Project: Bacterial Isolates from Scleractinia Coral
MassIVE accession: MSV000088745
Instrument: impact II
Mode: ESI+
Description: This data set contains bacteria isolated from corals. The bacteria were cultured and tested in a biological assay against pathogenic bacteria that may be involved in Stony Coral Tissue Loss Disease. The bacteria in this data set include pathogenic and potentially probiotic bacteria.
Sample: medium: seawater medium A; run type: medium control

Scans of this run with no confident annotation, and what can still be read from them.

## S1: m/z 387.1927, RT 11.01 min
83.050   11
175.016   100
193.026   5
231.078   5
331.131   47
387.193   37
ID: Precursor loses C4H8 to 331.131. Low-mass fragments fit 83.050 C5H7O+. Formula candidates: C19H32O6P+ (100% of fragment height).

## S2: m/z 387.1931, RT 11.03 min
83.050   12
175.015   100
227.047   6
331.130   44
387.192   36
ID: Tentative composition C21H27N2O5+. A better scan would help confirm this.

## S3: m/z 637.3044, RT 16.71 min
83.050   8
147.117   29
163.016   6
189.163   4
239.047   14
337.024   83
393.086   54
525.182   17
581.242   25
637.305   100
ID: [M+H]+ of C33H50O8P2; best candidate, uncertain: CC(C)(C)c1ccc(OP2(=O)OCC3(CO2)COP(=O)(Oc2ccc(C(C)(C)C)cc2C(C)(C)C)OC3)c(C(C)(C)C)c1.
Chance of each structure for C33H50O8P2 [M+H]+: CC(C)(C)c1ccc(OP2(=O)OCC3(CO2)COP(=O)(Oc2ccc(C(C)(C)C)cc2C(C)(C)C)OC3)c(C(C)(C)C)c1 0.63; something else 0.37
Peak assignments: 637.305 C33H51O8P2+ precursor; 581.242 C29H43O8P2+; 525.182 C25H35O8P2+; 393.086 C15H23O8P2+; 239.047 C11H12O4P+; 189.163 C14H21+; 163.016 C5H8O4P+; 147.117 C11H15+; 83.050 C5H7O+

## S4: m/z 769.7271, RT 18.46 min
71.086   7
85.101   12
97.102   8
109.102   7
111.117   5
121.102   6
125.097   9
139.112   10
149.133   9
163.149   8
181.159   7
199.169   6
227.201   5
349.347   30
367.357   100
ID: Tentative composition C48H97O6+.
Peak assignments: 367.357 C24H47O2+; 349.347 C24H45O+; 227.201 C14H27O2+; 199.169 C12H23O2+; 181.159 C12H21O+; 163.149 C12H19+; 149.133 C11H17+; 139.112 C9H15O+; 125.097 C8H13O+; 121.102 C9H13+; 111.117 C8H15+; 109.102 C8H13+; 85.101 C6H13+; 71.086 C5H11+

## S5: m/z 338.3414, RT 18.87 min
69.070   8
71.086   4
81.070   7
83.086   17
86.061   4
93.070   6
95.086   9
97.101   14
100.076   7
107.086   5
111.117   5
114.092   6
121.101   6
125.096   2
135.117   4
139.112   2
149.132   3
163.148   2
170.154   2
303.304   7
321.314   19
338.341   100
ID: Ion C22H44NO+, likely [M+H]+ of C22H43NO; structure open. Class: Fatty Acyls.
Peak assignments: 338.341 C22H44NO+ precursor; 321.314 C22H41O+; 303.304 C22H39+; 170.154 C10H20NO+; 163.148 C12H19+; 149.132 C11H17+; 139.112 C9H15O+; 135.117 C10H15+; 125.096 C8H13O+; 121.101 C9H13+; 114.092 C6H12NO+; 111.117 C8H15+; 107.086 C8H11+; 100.076 C5H10NO+; 97.101 C7H13+; 95.086 C7H11+; 93.070 C7H9+; 86.061 C4H8NO+; 83.086 C6H11+; 81.070 C6H9+; 71.086 C5H11+; 69.070 C5H9+

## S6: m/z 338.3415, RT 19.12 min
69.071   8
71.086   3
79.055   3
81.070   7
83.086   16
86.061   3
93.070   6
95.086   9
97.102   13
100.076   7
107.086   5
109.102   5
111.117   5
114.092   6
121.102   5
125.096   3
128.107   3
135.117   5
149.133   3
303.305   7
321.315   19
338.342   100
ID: Ion C22H44NO+, likely [M+H]+ of C22H43NO; structure open. Class: Fatty Acyls.
Peak assignments: 338.342 C22H44NO+ precursor; 321.315 C22H41O+; 303.305 C22H39+; 149.133 C11H17+; 135.117 C10H15+; 128.107 C7H14NO+; 125.096 C8H13O+; 121.102 C9H13+; 114.092 C6H12NO+; 111.117 C8H15+; 109.102 C8H13+; 107.086 C8H11+; 100.076 C5H10NO+; 97.102 C7H13+; 95.086 C7H11+; 93.070 C7H9+; 86.061 C4H8NO+; 83.086 C6H11+; 81.070 C6H9+; 79.055 C6H7+; 71.086 C5H11+; 69.071 C5H9+

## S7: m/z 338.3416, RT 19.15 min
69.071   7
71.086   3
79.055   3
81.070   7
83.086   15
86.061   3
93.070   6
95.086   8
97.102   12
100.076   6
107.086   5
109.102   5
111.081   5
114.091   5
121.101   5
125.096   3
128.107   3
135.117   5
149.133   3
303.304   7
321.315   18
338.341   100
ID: Ion C22H44NO+, likely [M+H]+ of C22H43NO; structure open. Class: Fatty Acyls.
Peak assignments: 338.341 C22H44NO+ precursor; 321.315 C22H41O+; 303.304 C22H39+; 149.133 C11H17+; 135.117 C10H15+; 128.107 C7H14NO+; 125.096 C8H13O+; 121.101 C9H13+; 114.091 C6H12NO+; 111.081 C7H11O+; 109.102 C8H13+; 107.086 C8H11+; 100.076 C5H10NO+; 97.102 C7H13+; 95.086 C7H11+; 93.070 C7H9+; 86.061 C4H8NO+; 83.086 C6H11+; 81.070 C6H9+; 79.055 C6H7+; 71.086 C5H11+; 69.071 C5H9+

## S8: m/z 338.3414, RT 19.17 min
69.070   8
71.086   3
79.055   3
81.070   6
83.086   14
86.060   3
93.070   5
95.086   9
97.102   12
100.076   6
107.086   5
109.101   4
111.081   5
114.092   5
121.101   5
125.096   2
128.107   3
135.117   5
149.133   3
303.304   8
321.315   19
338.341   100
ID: Ion C22H44NO+, likely [M+H]+ of C22H43NO; structure open. Class: Fatty Acyls.
Peak assignments: 338.341 C22H44NO+ precursor; 321.315 C22H41O+; 303.304 C22H39+; 149.133 C11H17+; 135.117 C10H15+; 128.107 C7H14NO+; 125.096 C8H13O+; 121.101 C9H13+; 114.092 C6H12NO+; 111.081 C7H11O+; 109.101 C8H13+; 107.086 C8H11+; 100.076 C5H10NO+; 97.102 C7H13+; 95.086 C7H11+; 93.070 C7H9+; 86.060 C4H8NO+; 83.086 C6H11+; 81.070 C6H9+; 79.055 C6H7+; 71.086 C5H11+; 69.070 C5H9+

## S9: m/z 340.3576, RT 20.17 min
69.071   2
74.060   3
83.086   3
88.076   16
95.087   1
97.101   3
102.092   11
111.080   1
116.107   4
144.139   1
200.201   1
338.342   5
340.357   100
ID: Tentatively Docosanamide, CCCCCCCCCCCCCCCCCCCCCC(N)=O or a related isomer (C22H45NO, [M+H]+). Class: Fatty Acyls.
Chance of each structure for C22H45NO [M+H]+: Docosanamide, CCCCCCCCCCCCCCCCCCCCCC(N)=O 0.68; something else 0.32
Peak assignments: 340.357 C22H46NO+ precursor; 200.201 C12H26NO+; 144.139 C8H18NO+; 116.107 C6H14NO+; 111.080 C7H11O+; 102.092 C5H12NO+; 97.101 C7H13+; 88.076 C4H10NO+; 83.086 C6H11+; 74.060 C3H8NO+; 69.071 C5H9+

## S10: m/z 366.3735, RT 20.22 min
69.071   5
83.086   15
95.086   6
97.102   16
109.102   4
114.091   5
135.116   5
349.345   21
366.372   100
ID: Ion C24H48NO+, likely [M+H]+ of C24H47NO; structure open.
Peak assignments: 366.372 C24H48NO+ precursor; 349.345 C24H45O+; 135.116 C10H15+; 114.091 C6H12NO+; 109.102 C8H13+; 97.102 C7H13+; 95.086 C7H11+; 83.086 C6H11+; 69.071 C5H9+

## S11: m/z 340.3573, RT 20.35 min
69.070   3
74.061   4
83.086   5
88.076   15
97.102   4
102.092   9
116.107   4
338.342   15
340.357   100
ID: Ion formula C22H46NO+; adduct and structure open.
Peak assignments: 340.357 C22H46NO+ precursor; 116.107 C6H14NO+; 102.092 C5H12NO+; 97.102 C7H13+; 88.076 C4H10NO+; 83.086 C6H11+; 74.061 C3H8NO+; 69.070 C5H9+

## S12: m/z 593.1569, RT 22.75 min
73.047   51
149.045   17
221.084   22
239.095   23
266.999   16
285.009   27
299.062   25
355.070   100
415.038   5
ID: Reads as siloxane background ion.
